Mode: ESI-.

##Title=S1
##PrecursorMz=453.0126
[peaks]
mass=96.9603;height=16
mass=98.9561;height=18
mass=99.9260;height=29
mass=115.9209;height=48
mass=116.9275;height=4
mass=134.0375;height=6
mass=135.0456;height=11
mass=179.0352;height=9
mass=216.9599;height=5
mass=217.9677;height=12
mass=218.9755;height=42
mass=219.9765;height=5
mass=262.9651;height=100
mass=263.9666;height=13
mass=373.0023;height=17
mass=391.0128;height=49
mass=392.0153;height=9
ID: Likely inorganic or metal-containing ion. CE 27.5.

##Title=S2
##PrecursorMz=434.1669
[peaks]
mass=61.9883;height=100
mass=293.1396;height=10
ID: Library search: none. Candidate ion formulas, none certain: C18H28NO11- 0.88. CE 27.5.

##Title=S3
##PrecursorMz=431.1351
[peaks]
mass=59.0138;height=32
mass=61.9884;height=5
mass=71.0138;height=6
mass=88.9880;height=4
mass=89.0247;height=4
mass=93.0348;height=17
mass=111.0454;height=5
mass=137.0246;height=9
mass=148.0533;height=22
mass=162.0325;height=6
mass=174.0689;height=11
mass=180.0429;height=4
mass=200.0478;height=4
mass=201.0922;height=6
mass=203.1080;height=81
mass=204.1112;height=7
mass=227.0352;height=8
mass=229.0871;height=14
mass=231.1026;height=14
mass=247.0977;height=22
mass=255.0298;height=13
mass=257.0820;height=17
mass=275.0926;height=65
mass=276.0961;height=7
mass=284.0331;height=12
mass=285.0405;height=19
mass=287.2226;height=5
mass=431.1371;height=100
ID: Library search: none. Candidate ion formulas, none certain: C22H23O9- 0.68; C23H19N4O5- 0.26. If right, neutral C22H24O9, [M-H]-. Under C22H23O9-: assigned ions: 285.0405 C15H9O6-, 275.0926 C15H15O5-, 257.0820 C15H13O4-, 247.0977 C14H15O4-, 231.1026 C14H15O3-, 229.0871 C14H13O3-, 227.0352 C13H7O4-, 203.1080 C13H15O2-, 201.0922 C13H13O2-, 137.0246 C7H5O3-, 111.0454 C6H7O2-, 93.0348 C6H5O-, 89.0247 C3H5O3-, 88.9880 C2HO4-, 71.0138 C3H3O2-, 59.0138 C2H3O2-. CE 27.5.

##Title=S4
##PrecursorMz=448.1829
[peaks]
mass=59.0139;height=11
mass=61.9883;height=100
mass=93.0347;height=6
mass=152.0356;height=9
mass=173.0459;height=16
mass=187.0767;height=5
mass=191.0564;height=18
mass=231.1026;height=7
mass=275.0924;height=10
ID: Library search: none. Candidate ion formulas, none certain: C19H30NO11- 0.66. Under C19H30NO11-: fragments: 231.1026 C14H15O3-, 191.0564 C7H11O6-, 187.0767 C12H11O2-, 173.0459 C7H9O5-, 152.0356 C7H6NO3-, 93.0347 C6H5O-, 59.0139 C2H3O2-. CE 27.5.

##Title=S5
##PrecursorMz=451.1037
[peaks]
mass=61.9883;height=4
mass=109.0297;height=23 "C6H5O2-"
mass=123.0454;height=14 "C7H7O2-"
mass=151.0405;height=5 "C8H7O3-"
mass=161.0246;height=6 "C9H5O3-"
mass=177.0196;height=22 "C9H5O4-"
mass=189.0195;height=51
mass=190.0269;height=12 "C10H6O4-•"
mass=191.0346;height=11 "C10H7O4-"
mass=203.0351;height=6 "C11H7O4-"
mass=216.0065;height=8
mass=217.0142;height=35
mass=218.0199;height=4
mass=219.0298;height=14 "C11H7O5-"
mass=231.0297;height=12 "C12H7O5-"
mass=341.0668;height=100 "C18H13O7- (loss of C6H6O2)"
mass=342.0700;height=12
mass=451.1038;height=30 "precursor"
ID: C24H19O9-; most likely C24H20O9 as [M-H]-. No structure assigned. Class: Flavonoids. CE 27.5.
Structure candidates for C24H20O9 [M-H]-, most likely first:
  Cinchonain-Ib, O=C1CC(c2ccc(O)c(O)c2)c2c(cc(O)c3c2OC(c2ccc(O)c(O)c2)C(O)C3)O1 (30%)
  cinchonain Id, O=C1CC(c2ccc(O)c(O)c2)c2c(O)cc3c(c2O1)CC(O)C(c1ccc(O)c(O)c1)O3 (21%)
  O=C1CC(c2ccc(O)c(O)c2)c2c(cc3c(c2O)CC(O)C(c2ccc(O)c(O)c2)O3)O1 (5%)
  not listed (44%)

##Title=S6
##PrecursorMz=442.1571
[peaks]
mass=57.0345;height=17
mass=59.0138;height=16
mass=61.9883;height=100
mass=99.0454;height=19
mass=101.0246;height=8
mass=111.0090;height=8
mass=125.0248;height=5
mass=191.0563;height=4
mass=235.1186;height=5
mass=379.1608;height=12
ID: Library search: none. Candidate ion formulas, none certain: C16H28NO13- 0.61; C17H32NO8S2- 0.13. Under C16H28NO13-: fragment formulas: 235.1186 C10H19O6-, 191.0563 C7H11O6-, 125.0248 C6H5O3-, 111.0090 C5H3O3-, 101.0246 C4H5O3-, 99.0454 C5H7O2-, 59.0138 C2H3O2-, 57.0345 C3H5O-. CE 27.5.

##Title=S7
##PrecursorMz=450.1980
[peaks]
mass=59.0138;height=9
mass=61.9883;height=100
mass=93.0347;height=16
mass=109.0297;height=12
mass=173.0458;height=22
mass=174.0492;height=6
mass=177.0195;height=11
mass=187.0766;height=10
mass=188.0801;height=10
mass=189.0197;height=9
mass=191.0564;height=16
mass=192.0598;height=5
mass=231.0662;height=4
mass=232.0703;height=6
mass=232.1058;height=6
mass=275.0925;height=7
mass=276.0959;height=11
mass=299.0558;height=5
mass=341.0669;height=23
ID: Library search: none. No confident formula. Small ions: 109.0297 C6H5O2-, 93.0347 C6H5O-, 59.0138 C2H3O2-. Often a marker: 93.0347 (phenolate); isomers are possible. CE 27.5.

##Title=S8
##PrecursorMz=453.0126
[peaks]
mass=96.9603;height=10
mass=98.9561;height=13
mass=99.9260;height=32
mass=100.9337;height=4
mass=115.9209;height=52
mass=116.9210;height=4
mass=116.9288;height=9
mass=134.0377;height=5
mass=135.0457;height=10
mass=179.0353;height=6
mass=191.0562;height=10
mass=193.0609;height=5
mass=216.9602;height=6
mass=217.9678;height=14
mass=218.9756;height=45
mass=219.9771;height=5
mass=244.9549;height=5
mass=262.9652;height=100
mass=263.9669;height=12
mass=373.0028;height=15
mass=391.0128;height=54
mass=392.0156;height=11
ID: Likely inorganic or metal-containing ion. CE 27.5.

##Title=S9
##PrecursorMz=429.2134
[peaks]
mass=59.0138;height=100 "C2H3O2-"
mass=71.0139;height=12 "C3H3O2-"
mass=89.0246;height=18 "C3H5O3-"
mass=101.0246;height=7 "C4H5O3-"
mass=113.0247;height=5 "C5H5O3-"
mass=119.0352;height=8 "C4H7O4-"
mass=179.0567;height=5 "C6H11O6-"
ID: C21H33O9-; most likely C21H34O9 as [M-H]-. No structure assigned. CE 27.5.

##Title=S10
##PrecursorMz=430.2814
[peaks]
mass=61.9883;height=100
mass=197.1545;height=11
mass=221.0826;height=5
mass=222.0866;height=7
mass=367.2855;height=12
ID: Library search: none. Candidate ion formulas, none certain: C22H40NO7- 0.46. CE 27.5.

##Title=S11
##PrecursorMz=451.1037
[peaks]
mass=57.0345;height=5 "C3H5O-"
mass=59.0139;height=7 "C2H3O2-"
mass=99.0453;height=5 "C5H7O2-"
mass=109.0297;height=26 "C6H5O2-"
mass=123.0454;height=13 "C7H7O2-"
mass=133.0297;height=4 "C8H5O2-"
mass=151.0404;height=6 "C8H7O3-"
mass=161.0247;height=7 "C9H5O3-"
mass=173.0455;height=5 "C7H9O5-"
mass=177.0195;height=27 "C9H5O4-"
mass=189.0195;height=54
mass=190.0269;height=13 "C10H6O4-•"
mass=191.0351;height=11 "C10H7O4-"
mass=191.0562;height=7
mass=203.0350;height=6 "C11H7O4-"
mass=216.0066;height=8
mass=217.0143;height=37
mass=219.0299;height=13 "C11H7O5-"
mass=231.0298;height=12 "C12H7O5-"
mass=254.0820;height=5
mass=341.0667;height=100 "C18H13O7- (loss of C6H6O2)"
mass=342.0699;height=12
mass=451.1030;height=32 "precursor"
ID: C24H19O9-; most likely C24H20O9 as [M-H]-. No structure assigned. Class: Flavonoids. CE 27.5.
Structure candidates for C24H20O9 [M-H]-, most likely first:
  Cinchonain-Ib, O=C1CC(c2ccc(O)c(O)c2)c2c(cc(O)c3c2OC(c2ccc(O)c(O)c2)C(O)C3)O1 (30%)
  cinchonain Id, O=C1CC(c2ccc(O)c(O)c2)c2c(O)cc3c(c2O1)CC(O)C(c1ccc(O)c(O)c1)O3 (21%)
  O=C1CC(c2ccc(O)c(O)c2)c2c(cc3c(c2O)CC(O)C(c2ccc(O)c(O)c2)O3)O1 (5%)
  not listed (44%)

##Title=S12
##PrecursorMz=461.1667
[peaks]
mass=60.9931;height=14 "CHO3-"
mass=61.9883;height=7
mass=88.9882;height=100 "C2HO4-"
mass=237.1488;height=4
mass=241.0142;height=5
mass=265.1447;height=6 "C15H21O4- (loss of C5H8O8)"
mass=270.0175;height=5
mass=271.0245;height=6
mass=293.1396;height=45 "C16H21O5- (loss of C4H8O7)"
mass=294.1429;height=6
mass=299.0193;height=5
mass=308.1888;height=5
ID: Ion formula probably C20H29O12-. CE 27.5.

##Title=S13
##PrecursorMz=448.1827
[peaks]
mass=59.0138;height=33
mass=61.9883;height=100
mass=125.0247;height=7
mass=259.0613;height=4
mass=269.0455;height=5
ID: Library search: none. No confident formula. Small ions: 125.0247 C6H5O3-, 59.0138 C2H3O2-. CE 27.5.

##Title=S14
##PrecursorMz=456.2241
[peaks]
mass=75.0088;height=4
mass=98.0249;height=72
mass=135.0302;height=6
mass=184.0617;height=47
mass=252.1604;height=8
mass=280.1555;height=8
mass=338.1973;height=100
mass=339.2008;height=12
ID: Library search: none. Candidate ion formulas, none certain: C22H34NO9- 0.80. If right, neutral C22H35NO9, [M-H]-. Under C22H34NO9-: fragments: 338.1973 C18H28NO5-, 280.1555 C15H22NO4-, 252.1604 C14H22NO3-, 184.0617 C8H10NO4-, 135.0302 C4H7O5-, 98.0249 C4H4NO2-, 75.0088 C2H3O3-. CE 27.5.

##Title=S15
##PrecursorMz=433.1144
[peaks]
mass=59.0129;height=5 "C2H3O2-"
mass=93.0336;height=7
mass=97.0286;height=4
mass=107.0142;height=5
mass=119.0505;height=34 "C8H7O-"
mass=121.0298;height=5 "C7H5O2-"
mass=125.0247;height=14 "C6H5O3-"
mass=137.0246;height=5 "C7H5O3-"
mass=149.0247;height=5 "C8H5O3-"
mass=151.0040;height=11
mass=163.0040;height=5
mass=165.0195;height=10 "C8H5O4-"
mass=193.0144;height=25 "C9H5O5-"
mass=271.0595;height=9
mass=313.0718;height=100 "C17H13O6- (loss of C4H8O4)"
mass=314.0751;height=10
mass=343.0826;height=25 "C18H15O7- (loss of C3H6O3)"
mass=433.1163;height=22 "precursor"
ID: [M-H]- of C21H22O10; probably 8-C-Glucosylnaringenin, O=C1CC(c2ccc(O)cc2)Oc2c1c(O)cc(O)c2C1OC(CO)C(O)C(O)C1O or a near isomer. Class: Flavonoids. CE 27.5.
Structure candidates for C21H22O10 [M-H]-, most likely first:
  Hemiphloin, O=C1CC(c2ccc(O)cc2)Oc2cc(O)c(C3OC(CO)C(O)C(O)C3O)c(O)c21 (17%)
  8-C-Glucosylnaringenin, O=C1CC(c2ccc(O)cc2)Oc2c1c(O)cc(O)c2C1OC(CO)C(O)C(O)C1O (13%)
  not listed (70%)

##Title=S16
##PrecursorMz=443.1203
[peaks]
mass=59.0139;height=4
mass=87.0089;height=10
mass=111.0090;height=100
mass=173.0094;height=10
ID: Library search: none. Candidate ion formulas, none certain: C19H23O12- 0.23. Small ions: 173.0094 C6H5O6-, 111.0090 C5H3O3-, 87.0089 C3H3O3-. CE 27.5.

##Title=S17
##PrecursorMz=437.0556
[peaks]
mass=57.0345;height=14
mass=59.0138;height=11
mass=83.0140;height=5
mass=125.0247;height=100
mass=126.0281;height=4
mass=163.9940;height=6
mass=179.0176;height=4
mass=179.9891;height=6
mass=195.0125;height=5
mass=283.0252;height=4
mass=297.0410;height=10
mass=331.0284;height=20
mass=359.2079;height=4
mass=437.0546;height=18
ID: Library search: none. Candidate ion formulas, none certain: C20H13N4O6S- 0.41; C19H17O10S- 0.14. Small ions: 125.0247 C6H5O3-, 59.0138 C2H3O2-, 57.0345 C3H5O-. CE 27.5.

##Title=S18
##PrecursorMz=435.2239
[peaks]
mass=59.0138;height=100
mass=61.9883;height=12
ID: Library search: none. Candidate ion formulas, none certain: C21H31N4O6- 0.43. Small ions: 59.0138 C2H3O2-. CE 27.5.

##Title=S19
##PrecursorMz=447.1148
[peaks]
mass=71.0138;height=5 "C3H3O2-"
mass=105.0194;height=5 "C3H5O4-"
mass=108.0219;height=44 "C6H4O2-•"
mass=109.0300;height=13 "C6H5O2-"
mass=152.0118;height=88 "C7H4O4-•"
mass=153.0176;height=4
mass=447.1145;height=100 "precursor"
ID: Tentatively O=C(O)c1cc(OC2OC(CO)C(O)C(O)C2OC2OCC(O)(CO)C2O)ccc1O or a related isomer (C18H24O13, [M-H]-). Class: Organooxygen compounds. CE 27.5.
Structure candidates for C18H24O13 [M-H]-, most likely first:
  O=C(O)c1cc(OC2OC(CO)C(O)C(O)C2OC2OCC(O)(CO)C2O)ccc1O (64%)
  not listed (36%)

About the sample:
Organism listed for the study: Houttuynia cordata
Mass spectrometer: Q Exactive
Study: Reference metabolome of Houttuynia cordata, several tissues, redundant spectra removed
